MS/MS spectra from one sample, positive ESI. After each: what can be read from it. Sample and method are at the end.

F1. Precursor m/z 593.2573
147.9616 5
236.9415 7
277.2131 8
308.1268 100
358.7385 6
358.8777 4
417.3227 11
438.8094 5
439.0509 7
452.0988 7
472.2657 10 C32H35NNaO+
507.8354 6
511.0583 7
514.7109 6
515.0454 4
531.1842 12
534.1057 6
585.8202 10
-> Best ion formula, uncertain: C34H38N2NaO6+. A better scan would help confirm this. Elutes at 3.9 min.

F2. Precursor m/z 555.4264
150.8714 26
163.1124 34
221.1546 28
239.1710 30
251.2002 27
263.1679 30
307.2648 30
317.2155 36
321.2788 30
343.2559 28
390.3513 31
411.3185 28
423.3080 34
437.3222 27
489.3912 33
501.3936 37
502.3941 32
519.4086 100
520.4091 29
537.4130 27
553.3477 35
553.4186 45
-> Losses from the precursor: H2O to 537.4130, 2 H2O to 519.4086, 3 H2O to 501.3936. Elutes at 5.1 min.

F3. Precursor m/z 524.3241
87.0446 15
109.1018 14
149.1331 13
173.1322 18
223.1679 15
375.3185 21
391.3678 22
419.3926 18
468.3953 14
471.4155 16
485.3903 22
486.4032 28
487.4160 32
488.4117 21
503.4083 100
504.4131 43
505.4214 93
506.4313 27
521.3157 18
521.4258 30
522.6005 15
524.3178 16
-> By mass alone: 149.1331 C11H17+, 109.1018 C8H13+, 87.0446 C4H7O2+. Elutes at 5.6 min.

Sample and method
Source: Homo sapiens
MS platform: maXis
Preparation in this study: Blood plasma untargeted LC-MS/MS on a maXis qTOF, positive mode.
Run details: method: LC-MS/MS positive mode maXis; treatment: probe drugs (omeprazole, dextromethorphan, caffeine, midazolam); time: 005 min after dosing; clinical group: after antibiotics; material: blood plasma
Title: INN - Drug Metabolism Blood
